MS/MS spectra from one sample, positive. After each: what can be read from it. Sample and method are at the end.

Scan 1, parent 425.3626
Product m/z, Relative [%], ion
155.070, 100, C8H11O3+
85.102, 72, C6H13+
81.070, 42, C6H9+
109.065, 23, C7H9O+
127.075, 20, C7H11O2+
127.148, 7, C9H19+
173.081, 5, C8H13O4+
281.212, 3, 
Assignment: [M+H]+ of C26H48O4, probably DINCH, CC(C)CCCCCCOC(=O)C1CCCCC1C(=O)OCCCCCCC(C)C. Class: Fatty Acyls. Elutes at 441 s.
Possible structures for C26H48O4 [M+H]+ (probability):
- DINCH, CC(C)CCCCCCOC(=O)C1CCCCC1C(=O)OCCCCCCC(C)C (0.82)
- dinonyl cyclohexane-1,2-dicarboxylate, CCCCCCCCCOC(=O)C1CCCCC1C(=O)OCCCCCCCCC (0.04)
- something else (0.14)

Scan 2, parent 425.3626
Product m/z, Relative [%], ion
155.070, 100, C8H11O3+
85.102, 69, C6H13+
81.070, 49, C6H9+
127.075, 25, C7H11O2+
109.065, 23, C7H9O+
127.148, 6, C9H19+
173.081, 4, C8H13O4+
281.212, 2, 
Assignment: [M+H]+ of C26H48O4, probably DINCH, CC(C)CCCCCCOC(=O)C1CCCCC1C(=O)OCCCCCCC(C)C. Class: Fatty Acyls. Elutes at 446 s.
Possible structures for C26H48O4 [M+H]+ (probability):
- DINCH, CC(C)CCCCCCOC(=O)C1CCCCC1C(=O)OCCCCCCC(C)C (0.82)
- dinonyl cyclohexane-1,2-dicarboxylate, CCCCCCCCCOC(=O)C1CCCCC1C(=O)OCCCCCCCCC (0.04)
- something else (0.14)

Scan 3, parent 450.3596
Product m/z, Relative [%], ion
149.023, 100, C8H5O3+
85.102, 44, C6H13+
141.127, 39, C9H17O+
80.948, 16, 
123.117, 12, C9H15+
127.148, 10, C9H19+
216.921, 6, 
167.033, 6, 
143.892, 6, 
Assignment: Tentative composition C27H48NO4+. This scan alone may not settle the call. Elutes at 469 s.

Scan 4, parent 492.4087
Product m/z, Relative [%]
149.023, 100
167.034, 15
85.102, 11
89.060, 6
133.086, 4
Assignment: Small ions: 89.060 C4H9O2+, 85.102 C6H13+. Candidate ion formulas, none certain: C27H58NO4S+, score 0.67. If right, neutral C27H57NO4S, [M+H]+. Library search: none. Elutes at 449 s.

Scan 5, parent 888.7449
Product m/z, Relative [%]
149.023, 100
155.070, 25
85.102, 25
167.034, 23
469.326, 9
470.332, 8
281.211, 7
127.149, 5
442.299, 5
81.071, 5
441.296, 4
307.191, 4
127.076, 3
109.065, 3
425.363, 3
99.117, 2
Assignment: Small ions: 127.149 C9H19+, 85.102 C6H13+. No formula scored well. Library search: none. Elutes at 443 s.

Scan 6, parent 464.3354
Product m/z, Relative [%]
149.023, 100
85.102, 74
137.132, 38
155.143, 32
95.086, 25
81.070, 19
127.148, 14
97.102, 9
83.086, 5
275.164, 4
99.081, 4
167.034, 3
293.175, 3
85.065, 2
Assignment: Small ions: 137.132 C10H17+, 127.148 C9H19+, 97.102 C7H13+, 95.086 C7H11+, 85.102 C6H13+, 81.070 C6H9+. No formula scored well. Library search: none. Elutes at 461 s.

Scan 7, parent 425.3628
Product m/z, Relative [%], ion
155.070, 100, C8H11O3+
85.102, 49, C6H13+
81.070, 44, C6H9+
109.065, 24, C7H9O+
127.075, 22, C7H11O2+
173.080, 4, C8H13O4+
127.148, 4, 
281.211, 3, 
Assignment: [M+H]+ of C26H48O4, probably DINCH, CC(C)CCCCCCOC(=O)C1CCCCC1C(=O)OCCCCCCC(C)C. Class: Fatty Acyls. Elutes at 452 s.
Possible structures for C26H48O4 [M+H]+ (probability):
- DINCH, CC(C)CCCCCCOC(=O)C1CCCCC1C(=O)OCCCCCCC(C)C (0.82)
- dinonyl cyclohexane-1,2-dicarboxylate, CCCCCCCCCOC(=O)C1CCCCC1C(=O)OCCCCCCCCC (0.04)
- something else (0.14)

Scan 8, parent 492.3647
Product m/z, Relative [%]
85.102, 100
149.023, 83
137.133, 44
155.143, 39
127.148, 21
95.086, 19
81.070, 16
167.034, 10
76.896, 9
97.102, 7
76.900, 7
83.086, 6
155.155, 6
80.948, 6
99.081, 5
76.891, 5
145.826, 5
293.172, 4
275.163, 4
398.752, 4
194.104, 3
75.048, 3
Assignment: Small ions: 155.155 C9H19N2+, 155.143 C10H19O+, 137.133 C10H17+, 127.148 C9H19+, 97.102 C7H13+, 95.086 C7H11+, 85.102 C6H13+, 83.086 C6H11+, 81.070 C6H9+. No formula scored well. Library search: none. Elutes at 457 s.

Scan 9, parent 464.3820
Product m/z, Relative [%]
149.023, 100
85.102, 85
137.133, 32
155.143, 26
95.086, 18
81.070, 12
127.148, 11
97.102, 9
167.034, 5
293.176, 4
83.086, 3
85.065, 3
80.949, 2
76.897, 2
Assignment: Small ions: 137.133 C10H17+, 127.148 C9H19+, 97.102 C7H13+, 95.086 C7H11+, 85.102 C6H13+, 81.070 C6H9+. No formula scored well. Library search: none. Elutes at 456 s.

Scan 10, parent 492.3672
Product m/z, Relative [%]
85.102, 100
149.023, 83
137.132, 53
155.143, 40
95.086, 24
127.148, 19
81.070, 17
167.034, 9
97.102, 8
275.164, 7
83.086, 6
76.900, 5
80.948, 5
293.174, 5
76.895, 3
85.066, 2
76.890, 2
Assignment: Small ions: 137.132 C10H17+, 127.148 C9H19+, 97.102 C7H13+, 95.086 C7H11+, 85.102 C6H13+, 83.086 C6H11+, 81.070 C6H9+. No formula scored well. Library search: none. Elutes at 459 s.

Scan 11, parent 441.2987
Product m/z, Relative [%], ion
441.300, 100, C26H42NaO4+ precursor
315.157, 15, C17H24NaO4+ (C9H18 lost)
76.902, 7, 
76.898, 6, 
147.118, 6, C11H15+
76.905, 5, 
Assignment: Tentative composition C26H42NaO4+. Elutes at 439 s.
Possible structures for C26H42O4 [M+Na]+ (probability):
- Diisononyl phthalate, CC(C)CCCCCCOC(=O)c1ccccc1C(=O)OCCCCCCC(C)C (0.30)
- something else (0.70)

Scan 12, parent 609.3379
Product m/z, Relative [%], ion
609.339, 100, C34H50NaO8+ precursor
591.329, 35, C34H48NaO7+ (H2O lost)
469.328, 14, C28H46NaO4+ (C6H4O4 lost)
497.325, 10, 
573.317, 5, 
453.335, 4, 
479.313, 3, C29H44NaO4+ (C5H6O4 lost)
467.312, 3, C28H44NaO4+ (C6H6O4 lost)
377.027, 3, 
405.275, 3, 
395.182, 3, C22H28NaO5+
235.217, 3, 
78.114, 2, 
105.044, 2, 
Assignment: Tentative composition C34H50NaO8+. Another ion of the same compound would help confirm this. Elutes at 440 s.

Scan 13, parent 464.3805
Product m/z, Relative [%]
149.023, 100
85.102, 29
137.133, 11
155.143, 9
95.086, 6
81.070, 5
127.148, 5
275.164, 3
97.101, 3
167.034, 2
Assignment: Small ions: 137.133 C10H17+, 95.086 C7H11+, 85.102 C6H13+, 81.070 C6H9+. No formula scored well. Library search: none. Elutes at 466 s.

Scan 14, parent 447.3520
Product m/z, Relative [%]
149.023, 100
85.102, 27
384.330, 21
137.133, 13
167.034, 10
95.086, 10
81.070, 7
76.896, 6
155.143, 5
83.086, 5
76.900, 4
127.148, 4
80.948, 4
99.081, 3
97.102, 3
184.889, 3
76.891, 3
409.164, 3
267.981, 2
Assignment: Small ions: 155.143 C10H19O+, 137.133 C10H17+, 95.086 C7H11+, 85.102 C6H13+, 81.070 C6H9+. No formula scored well. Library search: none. Elutes at 455 s.

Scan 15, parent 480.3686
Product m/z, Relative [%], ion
149.023, 100, C8H5O3+
417.300, 26, C26H41O4+ (C2H9NO lost)
85.102, 14, C6H13+
167.034, 7, C8H7O4+
293.175, 6, C17H25O4+ (C11H25NO lost)
83.086, 5, C6H11+
127.148, 3, 
125.133, 2, 
141.128, 2, 
Assignment: Likely formula C28H46O5 ([M+NH4]+, ion C28H50NO5+). Class: Benzene and substituted derivatives. Elutes at 447 s.

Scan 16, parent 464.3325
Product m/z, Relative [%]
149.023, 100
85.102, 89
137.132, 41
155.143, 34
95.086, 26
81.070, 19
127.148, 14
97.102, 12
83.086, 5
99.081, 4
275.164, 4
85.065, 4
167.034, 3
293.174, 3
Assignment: Small ions: 137.132 C10H17+, 127.148 C9H19+, 97.102 C7H13+, 95.086 C7H11+, 85.102 C6H13+, 81.070 C6H9+. No formula scored well. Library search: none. Elutes at 460 s.

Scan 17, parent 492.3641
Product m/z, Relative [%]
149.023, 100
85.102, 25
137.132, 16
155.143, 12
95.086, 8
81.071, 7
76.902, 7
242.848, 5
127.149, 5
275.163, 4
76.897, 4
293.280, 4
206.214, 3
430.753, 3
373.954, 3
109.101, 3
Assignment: Small ions: 137.132 C10H17+, 95.086 C7H11+, 85.102 C6H13+, 81.071 C6H9+. No formula scored well. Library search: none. Elutes at 466 s.

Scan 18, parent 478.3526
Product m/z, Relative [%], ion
141.127, 100, C9H17O+
149.023, 45, C8H5O3+
123.117, 34, C9H15+
85.102, 31, C6H13+
85.065, 11, C5H9O+
81.070, 11, C6H9+
127.148, 7, C9H19+
293.174, 7, C17H25O4+ (C11H23NO lost)
76.896, 6, 
76.900, 6, 
80.948, 5, 
75.025, 3, 
405.477, 3, 
364.968, 3, 
116.107, 3, 
Assignment: Tentative composition C28H48NO5+. Elutes at 447 s.

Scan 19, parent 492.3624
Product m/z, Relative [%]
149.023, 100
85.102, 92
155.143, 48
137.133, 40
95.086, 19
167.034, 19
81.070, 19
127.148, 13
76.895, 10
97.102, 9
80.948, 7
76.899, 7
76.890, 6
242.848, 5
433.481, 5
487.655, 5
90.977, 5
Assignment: Small ions: 137.133 C10H17+, 127.148 C9H19+, 97.102 C7H13+, 95.086 C7H11+, 85.102 C6H13+, 81.070 C6H9+. No formula scored well. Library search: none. Elutes at 456 s.

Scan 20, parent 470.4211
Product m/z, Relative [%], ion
155.070, 100, C8H11O3+
85.102, 25, C6H13+
81.070, 20, C6H9+
127.076, 17, C7H11O2+
80.949, 14, 
109.065, 14, C7H9O+
281.211, 9, 
216.922, 8, 
127.148, 6, C9H19+
82.946, 5, 
90.977, 5, 
388.794, 5, 
278.197, 4, 
384.001, 4, 
236.131, 4, 
Assignment: [M+NH4]+ of C28H52O4; a weak lead is bis(8-methylnonyl) cyclohexane-1,2-dicarboxylate, CC(C)CCCCCCCOC(=O)C1CCCCC1C(=O)OCCCCCCCC(C)C or something close to it. Class: Fatty Acyls. Elutes at 458 s.
Possible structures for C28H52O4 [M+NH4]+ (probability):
- CC(C)CCCCCCCCOC(=O)C1CCCCC1C(=O)OCCCCCCC(C)C (0.21)
- bis(8-methylnonyl) cyclohexane-1,2-dicarboxylate, CC(C)CCCCCCCOC(=O)C1CCCCC1C(=O)OCCCCCCCC(C)C (0.11)
- 1-O-nonyl 2-O-undecyl cyclohexane-1,2-dicarboxylate, CCCCCCCCCCCOC(=O)C1CCCCC1C(=O)OCCCCCCCCC (0.05)
- CCCCCCCCCCCOC(=O)C1CCCCC1C(=O)OCCCCCCC(C)C (0.04)
- something else (0.59)

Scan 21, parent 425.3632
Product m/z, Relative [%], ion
155.070, 100, C8H11O3+
81.070, 42, C6H9+
85.102, 29, C6H13+
127.075, 23, C7H11O2+
109.065, 22, C7H9O+
173.081, 4, C8H13O4+
127.148, 3, 
80.948, 2, 
Assignment: [M+H]+ of C26H48O4, probably DINCH, CC(C)CCCCCCOC(=O)C1CCCCC1C(=O)OCCCCCCC(C)C. Class: Fatty Acyls. Elutes at 457 s.
Possible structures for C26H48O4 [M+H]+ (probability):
- DINCH, CC(C)CCCCCCOC(=O)C1CCCCC1C(=O)OCCCCCCC(C)C (0.82)
- dinonyl cyclohexane-1,2-dicarboxylate, CCCCCCCCCOC(=O)C1CCCCC1C(=O)OCCCCCCCCC (0.04)
- something else (0.14)

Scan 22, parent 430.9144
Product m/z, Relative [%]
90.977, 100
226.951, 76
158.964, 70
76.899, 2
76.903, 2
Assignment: Reads as salt cluster ion (C6H6O12Na7+). Elutes at 469 s.

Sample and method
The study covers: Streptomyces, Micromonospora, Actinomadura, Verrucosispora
Instrument: Q Exactive
Study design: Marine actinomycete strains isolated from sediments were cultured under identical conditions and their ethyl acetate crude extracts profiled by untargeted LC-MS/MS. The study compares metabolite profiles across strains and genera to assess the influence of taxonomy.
Sample metadata: extract: ethyl acetate; strain: PTE-043; time: 7 days; material: bacterial culture crude extract; method: Q Exactive, C18, positive mode; medium: medium A1
Project: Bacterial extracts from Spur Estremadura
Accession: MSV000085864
